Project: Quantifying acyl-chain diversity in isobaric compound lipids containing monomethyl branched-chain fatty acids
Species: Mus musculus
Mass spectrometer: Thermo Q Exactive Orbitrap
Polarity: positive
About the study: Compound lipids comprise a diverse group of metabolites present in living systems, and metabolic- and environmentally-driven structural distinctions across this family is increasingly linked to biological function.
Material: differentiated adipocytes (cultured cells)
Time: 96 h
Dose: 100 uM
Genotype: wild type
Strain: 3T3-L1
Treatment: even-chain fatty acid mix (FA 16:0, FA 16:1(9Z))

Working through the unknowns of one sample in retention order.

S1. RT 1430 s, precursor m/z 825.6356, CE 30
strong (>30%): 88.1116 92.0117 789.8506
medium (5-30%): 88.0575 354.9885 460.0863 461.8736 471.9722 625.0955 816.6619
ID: The ion is C50H90KO6+. This ion alone may not settle the call. Much of the strong signal is not assigned to this ion.

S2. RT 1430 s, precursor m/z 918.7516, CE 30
strong (>30%): 67.0540 [C5H7+] 79.0541 [C6H7+] 81.0697 [C6H9+] 91.0541 [C7H7+] 92.0088 95.0854 [C7H11+] 119.0852 [C9H11+] 121.1013 [C9H13+] 194.9181 573.4857 [C37H65O4+]
ID: Tentative composition C59H100NO6+.

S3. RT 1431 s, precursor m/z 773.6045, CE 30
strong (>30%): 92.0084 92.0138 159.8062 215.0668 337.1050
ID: Tentative composition C46H86KO6+. This ion alone may not settle the call. Much of the strong signal is not assigned to this ion.

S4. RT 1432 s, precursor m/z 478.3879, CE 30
strong (>30%): 88.1119 [C5H14N+]
ID: Tentative composition C29H52NO4+. Estimated probability 0.81.

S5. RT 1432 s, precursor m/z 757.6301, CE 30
strong (>30%): 92.0109 757.6287 [C46H86NaO6+ (precursor)]
medium (5-30%): 57.0698 [C4H9+] 71.0853 [C5H11+] 81.0694 [C6H9+] 83.0852 [C6H11+] 95.0851 [C7H11+] 109.1007 [C8H13+] 501.3882 515.4050 [C31H56NaO4+]
ID: Tentative composition C46H86NaO6+.

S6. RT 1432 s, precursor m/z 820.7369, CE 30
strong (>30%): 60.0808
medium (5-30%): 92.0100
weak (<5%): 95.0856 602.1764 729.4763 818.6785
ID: Tentative composition C51H98NO6+. Likely class: Glycerolipids. Estimated probability 0.77.

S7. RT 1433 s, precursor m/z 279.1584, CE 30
strong (>30%): 149.0231 [C8H5O3+]
medium (5-30%): 57.0699 [C4H9+] 71.0854 [C5H11+]
weak (<5%): 167.0336 [C8H7O4+]
ID: Tentatively MEHP, CCCCC(CC)COC(=O)c1ccccc1C(=O)O (C16H22O4, [M+H]+). Likely class: Benzene and substituted derivatives. Estimated probability 0.67.
Structure candidates for C16H22O4 [M+H]+, most likely first: 67% MEHP, CCCCC(CC)COC(=O)c1ccccc1C(=O)O; 4% Octyl hydrogen phthalate, CCCCCCCCOC(=O)c1ccccc1C(=O)O; 29% none of these

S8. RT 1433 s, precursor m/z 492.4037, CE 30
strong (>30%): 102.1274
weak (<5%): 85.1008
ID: Tentative composition C30H54NO4+. Estimated probability 0.81.

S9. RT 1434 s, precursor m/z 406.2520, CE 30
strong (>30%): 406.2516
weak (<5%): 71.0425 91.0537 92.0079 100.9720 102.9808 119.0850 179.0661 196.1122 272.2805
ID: Tentative composition C30H32N+.

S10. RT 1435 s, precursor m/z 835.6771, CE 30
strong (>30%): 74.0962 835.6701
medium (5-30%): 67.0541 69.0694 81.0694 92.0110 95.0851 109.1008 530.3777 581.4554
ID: The ion is C52H92NaO6+. This ion alone may not settle the call. Much of the strong signal is not assigned to this ion.

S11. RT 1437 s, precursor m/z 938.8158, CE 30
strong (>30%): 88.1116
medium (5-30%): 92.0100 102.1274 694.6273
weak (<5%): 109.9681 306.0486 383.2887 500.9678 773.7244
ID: Tentative composition C60H108NO6+. Estimated probability 0.72.

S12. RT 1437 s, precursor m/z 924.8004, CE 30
strong (>30%): 74.0962 [C4H12N+]
medium (5-30%): 88.1121 [C5H14N+] 92.0108 [C3H3NNaO+] 234.1957 236.0294 272.8625 350.0724 740.5995
ID: Tentative composition C57H107NNaO6+. This ion alone may not settle the call. Estimated probability 0.58.

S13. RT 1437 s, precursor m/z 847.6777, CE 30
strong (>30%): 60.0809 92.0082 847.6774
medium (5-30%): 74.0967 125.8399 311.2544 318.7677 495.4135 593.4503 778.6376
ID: The ion is C53H92NaO6+. This ion alone may not settle the call.

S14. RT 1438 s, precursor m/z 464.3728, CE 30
strong (>30%): 74.0962 [C4H12N+]
ID: Tentative composition C28H50NO4+. Estimated probability 0.78.

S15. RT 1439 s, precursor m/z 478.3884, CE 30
strong (>30%): 88.1116 [C5H14N+]
ID: Tentative composition C29H52NO4+. Estimated probability 0.81.

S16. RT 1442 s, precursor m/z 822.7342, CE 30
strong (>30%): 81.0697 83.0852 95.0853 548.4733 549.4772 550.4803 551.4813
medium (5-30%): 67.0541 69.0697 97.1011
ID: Tentative composition C51H98NO6+. The selected precursor is its M+2 isotope peak. Estimated probability 0.58.

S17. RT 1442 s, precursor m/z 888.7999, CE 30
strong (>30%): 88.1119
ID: Tentative composition C56H106NO6+. A better scan would help confirm this. Estimated probability 0.85.

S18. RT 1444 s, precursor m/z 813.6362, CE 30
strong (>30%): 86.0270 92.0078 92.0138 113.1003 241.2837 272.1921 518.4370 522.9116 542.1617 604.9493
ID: Tentative composition C49H90KO6+. This ion alone may not settle the call. Much of the strong signal is not assigned to this ion.

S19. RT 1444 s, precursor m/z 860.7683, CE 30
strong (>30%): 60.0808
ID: Tentative composition C54H102NO6+. Estimated probability 0.83.

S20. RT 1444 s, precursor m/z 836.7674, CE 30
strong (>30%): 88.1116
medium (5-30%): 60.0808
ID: Tentative composition C52H102NO6+. Likely class: Glycerolipids. Estimated probability 0.83.

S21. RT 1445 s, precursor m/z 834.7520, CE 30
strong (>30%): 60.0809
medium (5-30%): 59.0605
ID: Tentative composition C52H100NO6+. Estimated probability 0.67.

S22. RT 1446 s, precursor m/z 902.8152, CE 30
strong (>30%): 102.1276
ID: The ion is C57H108NO6+. Likely class: Glycerolipids. Estimated probability 0.98.

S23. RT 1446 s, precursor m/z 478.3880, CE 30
strong (>30%): 88.1119 [C5H14N+]
ID: Tentative composition C29H52NO4+. Likely class: Steroids and steroid derivatives. A better scan would help confirm this. Estimated probability 0.88.

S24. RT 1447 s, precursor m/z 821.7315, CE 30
strong (>30%): 81.0697 [C6H9+] 548.4711 549.4769 550.4803 [C34H64NO4+]
medium (5-30%): 69.0697 [C5H9+] 83.0853 [C6H11+] 95.0851 [C7H11+] 97.1011 [C7H13+] 121.1010 [C9H13+] 135.1167 [C10H15+]
ID: Tentative composition C50H97N2O6+. This ion alone may not settle the call. Estimated probability 0.61.

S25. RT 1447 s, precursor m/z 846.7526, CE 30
strong (>30%): 67.0541 [C5H7+] 69.0699 [C5H9+] 81.0697 [C6H9+] 83.0853 [C6H11+] 95.0854 [C7H11+] 97.1012 [C7H13+] 121.1012 [C9H13+] 549.4764 574.4890 575.4907 [C36H65NO4+•]
ID: Tentative composition C53H100NO6+. Estimated probability 0.87.

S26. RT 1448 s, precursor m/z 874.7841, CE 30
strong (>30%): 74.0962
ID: Tentative composition C55H104NO6+. A better scan would help confirm this. Estimated probability 0.81.

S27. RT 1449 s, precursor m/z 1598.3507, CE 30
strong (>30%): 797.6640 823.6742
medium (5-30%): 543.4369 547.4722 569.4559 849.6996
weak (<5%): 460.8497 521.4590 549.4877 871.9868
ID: Tentative composition C102H181O12+. This ion alone may not settle the call. Much of the strong signal is not assigned to this ion.

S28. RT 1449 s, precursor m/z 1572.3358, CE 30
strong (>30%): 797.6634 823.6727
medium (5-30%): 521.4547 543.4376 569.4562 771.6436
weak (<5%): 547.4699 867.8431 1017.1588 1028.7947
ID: The ion is C98H180NaO12+. This ion alone may not settle the call. Much of the strong signal is not assigned to this ion.

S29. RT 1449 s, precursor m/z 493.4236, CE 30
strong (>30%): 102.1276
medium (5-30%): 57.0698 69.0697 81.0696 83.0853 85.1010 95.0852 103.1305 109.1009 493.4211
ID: Tentative composition C31H57O4+. May be an in-source fragment.

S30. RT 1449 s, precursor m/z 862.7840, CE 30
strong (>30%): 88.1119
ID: Tentative composition C54H104NO6+. Estimated probability 0.83.
